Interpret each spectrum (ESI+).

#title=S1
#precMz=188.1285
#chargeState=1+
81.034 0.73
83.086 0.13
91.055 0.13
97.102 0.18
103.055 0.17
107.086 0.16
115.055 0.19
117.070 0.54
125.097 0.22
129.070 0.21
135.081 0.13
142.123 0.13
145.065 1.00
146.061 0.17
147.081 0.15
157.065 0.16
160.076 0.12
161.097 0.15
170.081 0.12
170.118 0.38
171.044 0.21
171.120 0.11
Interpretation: Composition C9H18NO3+; not identified further. Eluted at 8.1 min.
Peaks: 81.034 C5H5O+; 83.086 C6H11+; 91.055 C7H7+; 97.102 C7H13+; 103.055 C8H7+; 107.086 C8H11+; 117.070 C9H9+; 125.097 C8H13O+; 135.081 C9H11O+; 142.123 C8H16NO+; 170.118 C9H16NO2+

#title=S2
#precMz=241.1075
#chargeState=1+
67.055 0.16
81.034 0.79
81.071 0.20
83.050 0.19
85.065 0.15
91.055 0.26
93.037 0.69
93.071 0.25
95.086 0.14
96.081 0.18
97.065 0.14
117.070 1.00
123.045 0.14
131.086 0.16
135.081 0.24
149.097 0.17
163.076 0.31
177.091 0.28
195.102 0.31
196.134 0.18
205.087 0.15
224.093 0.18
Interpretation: Mass differences fit 2 H2O to 205.087, CH2O2 to 195.102, CH2O2 + H2O to 177.091. Fragments with one fitting formula: 149.097 C10H13O+, 135.081 C9H11O+, 131.086 C10H11+, 123.045 C7H7O2+, 117.070 C9H9+, 97.065 C6H9O+, 96.081 C6H10N+, 95.086 C7H11+, 93.071 C7H9+, 91.055 C7H7+, 85.065 C5H9O+, 83.050 C5H7O+, 81.071 C6H9+, 81.034 C5H5O+, 67.055 C5H7+. Possible markers: 91.055 (benzyl or tropylium). No formula scored well. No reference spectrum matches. Eluted at 8.1 min.

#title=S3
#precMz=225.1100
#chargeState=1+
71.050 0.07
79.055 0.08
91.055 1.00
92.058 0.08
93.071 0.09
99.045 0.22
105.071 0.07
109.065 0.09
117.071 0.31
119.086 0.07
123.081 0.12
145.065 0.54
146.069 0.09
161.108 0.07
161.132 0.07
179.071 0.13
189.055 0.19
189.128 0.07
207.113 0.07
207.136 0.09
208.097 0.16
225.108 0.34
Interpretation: C10H18NaO4+; most likely C10H18O4 as [M+Na]+. No structure assigned. Eluted at 8.1 min.
Peaks: 71.050 C4H7O+; 79.055 C6H7+; 91.055 C7H7+; 93.071 C7H9+; 99.045 C5H7O2+; 105.071 C8H9+; 109.065 C7H9O+; 117.071 C9H9+; 119.086 C9H11+; 123.081 C8H11O+

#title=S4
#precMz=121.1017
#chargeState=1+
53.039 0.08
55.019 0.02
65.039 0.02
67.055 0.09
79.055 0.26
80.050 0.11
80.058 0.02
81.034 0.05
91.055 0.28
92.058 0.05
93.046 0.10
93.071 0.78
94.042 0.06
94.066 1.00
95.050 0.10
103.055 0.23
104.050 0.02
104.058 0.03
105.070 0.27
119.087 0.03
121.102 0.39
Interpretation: Composition C9H13+; not identified further. Eluted at 8.2 min.
Peaks: 53.039 C4H5+; 67.055 C5H7+; 79.055 C6H7+; 91.055 C7H7+; 93.071 C7H9+; 105.070 C8H9+; 121.102 C9H13+ precursor

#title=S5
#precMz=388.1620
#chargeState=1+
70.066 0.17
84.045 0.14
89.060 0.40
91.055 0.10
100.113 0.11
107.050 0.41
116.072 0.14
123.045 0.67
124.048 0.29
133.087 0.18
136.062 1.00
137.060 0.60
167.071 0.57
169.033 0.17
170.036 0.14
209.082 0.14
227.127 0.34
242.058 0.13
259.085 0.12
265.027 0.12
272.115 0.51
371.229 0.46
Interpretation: Fragments with one fitting formula: 136.062 C5H6N5+, 133.087 C6H13O3+, 123.045 C7H7O2+, 116.072 C5H10NO2+, 107.050 C7H7O+, 100.113 C6H14N+, 91.055 C7H7+, 89.060 C4H9O2+, 84.045 C4H6NO+, 70.066 C4H8N+. Possible markers: 136.062 (protonated adenine), 133.087 (polyethylene glycol unit), 89.060 (polyethylene glycol unit). No formula scored well. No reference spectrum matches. Eluted at 8.2 min.

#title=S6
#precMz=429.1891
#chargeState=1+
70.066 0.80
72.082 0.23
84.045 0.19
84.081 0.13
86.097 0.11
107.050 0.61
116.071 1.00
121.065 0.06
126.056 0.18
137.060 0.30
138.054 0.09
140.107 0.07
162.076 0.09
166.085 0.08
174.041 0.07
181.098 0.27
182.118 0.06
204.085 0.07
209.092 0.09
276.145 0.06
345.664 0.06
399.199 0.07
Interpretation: Fragments with one fitting formula: 174.041 C6H8NO5+, 126.056 C6H8NO2+, 116.071 C5H10NO2+, 107.050 C7H7O+, 86.097 C5H12N+, 84.081 C5H10N+, 72.082 C4H10N+. No formula scored well. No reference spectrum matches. Eluted at 8.2 min.

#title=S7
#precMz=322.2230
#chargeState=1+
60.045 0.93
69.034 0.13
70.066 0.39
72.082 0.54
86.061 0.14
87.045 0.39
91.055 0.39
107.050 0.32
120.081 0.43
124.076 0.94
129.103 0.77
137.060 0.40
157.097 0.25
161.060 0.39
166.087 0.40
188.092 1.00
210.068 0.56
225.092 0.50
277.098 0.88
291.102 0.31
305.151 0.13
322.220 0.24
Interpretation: Ion formula probably C15H32NO6+. The call may need more than this one scan. Eluted at 8.2 min.
Peaks: 60.045 C2H6NO+; 69.034 C4H5O+; 70.066 C4H8N+; 72.082 C4H10N+; 86.061 C4H8NO+; 87.045 C4H7O2+; 91.055 C7H7+; 107.050 C7H7O+; 120.081 C8H10N+; 124.076 C7H10NO+; 137.060 C8H9O2+; 161.060 C10H9O2+; 166.087 C9H12NO2+

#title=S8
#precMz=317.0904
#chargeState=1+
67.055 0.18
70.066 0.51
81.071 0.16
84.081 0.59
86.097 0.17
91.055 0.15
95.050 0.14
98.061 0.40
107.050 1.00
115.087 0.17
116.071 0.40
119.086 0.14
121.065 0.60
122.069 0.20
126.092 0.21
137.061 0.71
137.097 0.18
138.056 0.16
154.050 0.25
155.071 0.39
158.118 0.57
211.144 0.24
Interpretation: Fragments with one fitting formula: 154.050 C7H8NO3+, 138.056 C7H8NO2+, 137.097 C9H13O+, 137.061 C8H9O2+, 126.092 C7H12NO+, 121.065 C8H9O+, 119.086 C9H11+, 116.071 C5H10NO2+, 115.087 C5H11N2O+, 107.050 C7H7O+, 98.061 C5H8NO+, 95.050 C6H7O+, 91.055 C7H7+, 86.097 C5H12N+, 84.081 C5H10N+, 81.071 C6H9+, 70.066 C4H8N+, 67.055 C5H7+. Possible markers: 91.055 (benzyl or tropylium), 86.097 (leucine or isoleucine immonium), 84.081 (lysine or pipecolate immonium). Formula candidates: C13H18ClN2O5+ (80% of fragment height). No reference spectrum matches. Eluted at 8.2 min.

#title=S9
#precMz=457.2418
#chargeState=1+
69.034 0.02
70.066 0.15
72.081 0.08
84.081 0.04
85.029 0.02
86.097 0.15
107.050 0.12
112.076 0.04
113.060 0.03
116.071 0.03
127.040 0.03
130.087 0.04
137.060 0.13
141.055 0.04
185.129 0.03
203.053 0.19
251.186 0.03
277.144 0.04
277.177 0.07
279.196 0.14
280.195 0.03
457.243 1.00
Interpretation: Fragments with one fitting formula: 130.087 C6H12NO2+, 127.040 C6H7O3+, 116.071 C5H10NO2+, 113.060 C6H9O2+, 112.076 C6H10NO+, 107.050 C7H7O+, 86.097 C5H12N+, 85.029 C4H5O2+, 84.081 C5H10N+, 72.081 C4H10N+, 70.066 C4H8N+. Possible markers: 86.097 (leucine or isoleucine immonium), 84.081 (lysine or pipecolate immonium), 70.066 (proline immonium). No formula scored well. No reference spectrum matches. Eluted at 8.2 min.

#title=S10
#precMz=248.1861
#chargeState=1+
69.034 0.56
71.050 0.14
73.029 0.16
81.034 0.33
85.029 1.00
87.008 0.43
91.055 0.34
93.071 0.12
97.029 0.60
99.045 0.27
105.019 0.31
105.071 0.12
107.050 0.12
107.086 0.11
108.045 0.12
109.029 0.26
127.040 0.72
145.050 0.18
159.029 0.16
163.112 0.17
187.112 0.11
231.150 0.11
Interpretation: Fragments with one fitting formula: 105.019 C3H5O4+, 73.029 C3H5O2+, 71.050 C4H7O+. No formula scored well. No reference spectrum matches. Eluted at 8.2 min.

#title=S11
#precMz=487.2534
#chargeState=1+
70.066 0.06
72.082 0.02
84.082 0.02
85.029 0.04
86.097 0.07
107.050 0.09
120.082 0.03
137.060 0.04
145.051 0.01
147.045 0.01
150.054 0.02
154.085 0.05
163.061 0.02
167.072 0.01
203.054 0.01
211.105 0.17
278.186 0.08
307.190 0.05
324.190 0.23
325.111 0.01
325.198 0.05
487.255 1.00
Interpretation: C23H36N4NaO6+; most likely C23H36N4O6 as [M+Na]+. No structure assigned. Likely class: Polypeptides. Eluted at 8.2 min.
Peaks: 70.066 C4H8N+; 72.082 C4H10N+; 84.082 C5H10N+; 85.029 C4H5O2+; 86.097 C5H12N+; 107.050 C7H7O+; 120.082 C8H10N+; 137.060 C8H9O2+; 145.051 C6H9O4+; 147.045 C9H7O2+; 150.054 C6H9NNaO2+; 154.085 C6H13NNaO2+; 167.072 C9H11O3+; 203.054 C6H12NaO6+; 278.186 C13H25N3NaO2+; 307.190 C17H24N4Na+; 487.255 C23H36N4NaO6+ precursor

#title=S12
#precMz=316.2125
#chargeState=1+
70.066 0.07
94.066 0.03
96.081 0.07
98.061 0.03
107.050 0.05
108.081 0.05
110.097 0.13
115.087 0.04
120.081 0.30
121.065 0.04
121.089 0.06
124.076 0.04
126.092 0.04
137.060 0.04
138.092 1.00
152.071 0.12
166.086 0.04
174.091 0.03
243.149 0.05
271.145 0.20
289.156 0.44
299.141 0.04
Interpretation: Ion formula probably C16H30NO5+. This ion alone may not settle the call. Eluted at 8.2 min.
Peaks: 70.066 C4H8N+; 96.081 C6H10N+; 107.050 C7H7O+; 108.081 C7H10N+; 110.097 C7H12N+; 120.081 C8H10N+; 124.076 C7H10NO+; 126.092 C7H12NO+; 138.092 C8H12NO+; 152.071 C8H10NO2+

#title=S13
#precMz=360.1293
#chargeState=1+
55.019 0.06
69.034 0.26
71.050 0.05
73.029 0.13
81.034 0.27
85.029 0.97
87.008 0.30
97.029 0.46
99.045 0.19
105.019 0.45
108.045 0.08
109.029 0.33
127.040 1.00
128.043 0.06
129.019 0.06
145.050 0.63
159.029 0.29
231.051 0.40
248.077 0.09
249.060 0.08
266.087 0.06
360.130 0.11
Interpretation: [M+NH4]+ of C15H18O9; probably O=C(O)CC(=O)OCC1OC(Oc2ccccc2)C(O)C(O)C1O or a near isomer. Eluted at 8.2 min.
Possible structures for C15H18O9 [M+NH4]+ (probability): O=C(O)CC(=O)OCC1OC(Oc2ccccc2)C(O)C(O)C1O 71%; not listed 29%
Peaks: 55.019 C3H3O+; 69.034 C4H5O+; 71.050 C4H7O+; 73.029 C3H5O2+; 81.034 C5H5O+; 85.029 C4H5O2+; 87.008 C3H3O3+; 97.029 C5H5O2+; 99.045 C5H7O2+; 105.019 C3H5O4+; 109.029 C6H5O2+; 127.040 C6H7O3+; 129.019 C5H5O4+; 145.050 C6H9O4+; 159.029 C6H7O5+; 231.051 C9H11O7+; 248.077 C9H14NO7+; 266.087 C9H16NO8+; 360.130 C15H22NO9+ precursor

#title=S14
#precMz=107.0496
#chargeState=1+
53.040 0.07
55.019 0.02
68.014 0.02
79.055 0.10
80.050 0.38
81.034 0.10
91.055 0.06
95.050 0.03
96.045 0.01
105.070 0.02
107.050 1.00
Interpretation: Composition C7H7O+; not identified further. Eluted at 8.2 min.

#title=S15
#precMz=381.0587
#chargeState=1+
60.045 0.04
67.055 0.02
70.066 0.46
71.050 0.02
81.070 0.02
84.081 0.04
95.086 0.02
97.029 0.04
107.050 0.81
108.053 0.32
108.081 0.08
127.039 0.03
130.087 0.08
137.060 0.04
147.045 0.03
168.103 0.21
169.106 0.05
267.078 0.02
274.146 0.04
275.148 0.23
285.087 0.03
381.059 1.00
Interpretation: Fragments with one fitting formula: 130.087 C6H12NO2+, 108.081 C7H10N+, 107.050 C7H7O+. No formula scored well. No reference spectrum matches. Eluted at 8.2 min.

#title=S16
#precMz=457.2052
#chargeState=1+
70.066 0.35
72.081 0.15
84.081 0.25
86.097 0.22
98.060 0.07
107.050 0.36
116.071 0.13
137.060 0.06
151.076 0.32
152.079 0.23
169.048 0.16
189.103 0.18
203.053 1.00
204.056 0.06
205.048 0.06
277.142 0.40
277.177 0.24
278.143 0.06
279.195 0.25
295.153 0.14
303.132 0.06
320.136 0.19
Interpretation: Mass differences fit C6H10O5 to 295.153, C6H12O6 to 277.142. Fragments with one fitting formula: 137.060 C8H9O2+, 116.071 C5H10NO2+, 107.050 C7H7O+, 98.060 C5H8NO+, 86.097 C5H12N+, 84.081 C5H10N+, 72.081 C4H10N+. Possible markers: 86.097 (leucine or isoleucine immonium), 84.081 (lysine or pipecolate immonium). No formula scored well. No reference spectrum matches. Eluted at 8.3 min.

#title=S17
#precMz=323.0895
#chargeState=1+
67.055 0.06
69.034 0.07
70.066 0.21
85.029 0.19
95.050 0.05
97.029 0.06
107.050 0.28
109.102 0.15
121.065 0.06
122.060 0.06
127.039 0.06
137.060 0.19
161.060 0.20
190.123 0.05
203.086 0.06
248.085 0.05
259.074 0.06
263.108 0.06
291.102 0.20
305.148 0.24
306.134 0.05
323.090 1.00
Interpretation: Mass differences fit CH2O2 + H2O to 259.074. Fragments with one fitting formula: 127.039 C6H7O3+, 121.065 C8H9O+, 109.102 C8H13+, 107.050 C7H7O+, 97.029 C5H5O2+, 95.050 C6H7O+, 85.029 C4H5O2+, 70.066 C4H8N+, 69.034 C4H5O+, 67.055 C5H7+. Possible markers: 70.066 (proline immonium). No formula scored well. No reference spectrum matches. Eluted at 8.3 min.

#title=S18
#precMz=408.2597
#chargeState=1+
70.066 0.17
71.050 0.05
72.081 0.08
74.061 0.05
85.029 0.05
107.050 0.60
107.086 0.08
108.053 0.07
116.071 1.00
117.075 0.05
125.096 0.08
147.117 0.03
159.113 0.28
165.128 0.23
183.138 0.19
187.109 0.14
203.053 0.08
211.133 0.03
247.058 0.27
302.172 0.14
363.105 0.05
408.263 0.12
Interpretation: Ion formula probably C19H38NO8+. The call may need more than this one scan. Eluted at 8.3 min.
Peaks: 71.050 C4H7O+; 85.029 C4H5O2+; 107.050 C7H7O+; 107.086 C8H11+; 125.096 C8H13O+; 165.128 C11H17O+; 183.138 C11H19O2+; 408.263 C19H38NO8+ precursor

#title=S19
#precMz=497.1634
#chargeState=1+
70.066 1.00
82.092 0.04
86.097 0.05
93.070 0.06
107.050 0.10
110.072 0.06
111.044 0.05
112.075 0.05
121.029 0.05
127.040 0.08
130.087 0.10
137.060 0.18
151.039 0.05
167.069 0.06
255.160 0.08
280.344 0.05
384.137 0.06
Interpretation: Fragments with one fitting formula: 130.087 C6H12NO2+, 127.040 C6H7O3+, 110.072 C5H8N3+, 107.050 C7H7O+, 93.070 C7H9+, 86.097 C5H12N+. No formula scored well. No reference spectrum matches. Eluted at 8.3 min.

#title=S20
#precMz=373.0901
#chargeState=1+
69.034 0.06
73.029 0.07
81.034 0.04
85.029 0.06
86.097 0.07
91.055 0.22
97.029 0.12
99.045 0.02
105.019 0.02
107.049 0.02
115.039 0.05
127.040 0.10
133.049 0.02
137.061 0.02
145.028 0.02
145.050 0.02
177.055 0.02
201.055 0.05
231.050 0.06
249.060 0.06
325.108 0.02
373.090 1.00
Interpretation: Fragments with one fitting formula: 145.050 C6H9O4+, 137.061 C8H9O2+, 127.040 C6H7O3+, 115.039 C5H7O3+, 107.049 C7H7O+, 105.019 C3H5O4+, 99.045 C5H7O2+, 97.029 C5H5O2+, 91.055 C7H7+, 86.097 C5H12N+, 85.029 C4H5O2+, 81.034 C5H5O+, 73.029 C3H5O2+, 69.034 C4H5O+. Possible markers: 91.055 (benzyl or tropylium), 86.097 (leucine or isoleucine immonium). No formula scored well. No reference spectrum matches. Eluted at 8.3 min.

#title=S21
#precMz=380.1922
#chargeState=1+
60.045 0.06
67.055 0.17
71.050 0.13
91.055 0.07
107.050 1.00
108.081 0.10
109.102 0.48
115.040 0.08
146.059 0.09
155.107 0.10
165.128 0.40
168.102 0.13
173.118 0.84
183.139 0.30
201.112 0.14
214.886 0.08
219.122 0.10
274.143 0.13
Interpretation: Formula candidates: C16H30NO9+ (80% of fragment height). Assuming C16H30NO9+: fragment formulas: 183.139 C11H19O2+, 173.118 C9H17O3+, 168.102 C9H14NO2+, 165.128 C11H17O+, 155.107 C9H15O2+, 115.040 C5H7O3+, 109.102 C8H13+, 107.050 C7H7O+, 91.055 C7H7+, 71.050 C4H7O+, 67.055 C5H7+. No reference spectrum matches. Eluted at 8.3 min.

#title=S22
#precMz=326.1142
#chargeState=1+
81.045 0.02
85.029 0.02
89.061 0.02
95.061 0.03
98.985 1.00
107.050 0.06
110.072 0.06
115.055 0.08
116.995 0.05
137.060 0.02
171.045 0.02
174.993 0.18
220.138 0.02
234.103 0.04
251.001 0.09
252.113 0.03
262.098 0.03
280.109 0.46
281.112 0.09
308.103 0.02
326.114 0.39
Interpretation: Mass differences fit CH2O2 to 280.109. Fragments with one fitting formula: 115.055 C9H7+, 110.072 C5H8N3+, 107.050 C7H7O+. No formula scored well. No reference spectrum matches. Eluted at 8.3 min.

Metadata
Organism: Cyrtopodium glutiniferum
Instrument: Q Exactive Plus
Preparation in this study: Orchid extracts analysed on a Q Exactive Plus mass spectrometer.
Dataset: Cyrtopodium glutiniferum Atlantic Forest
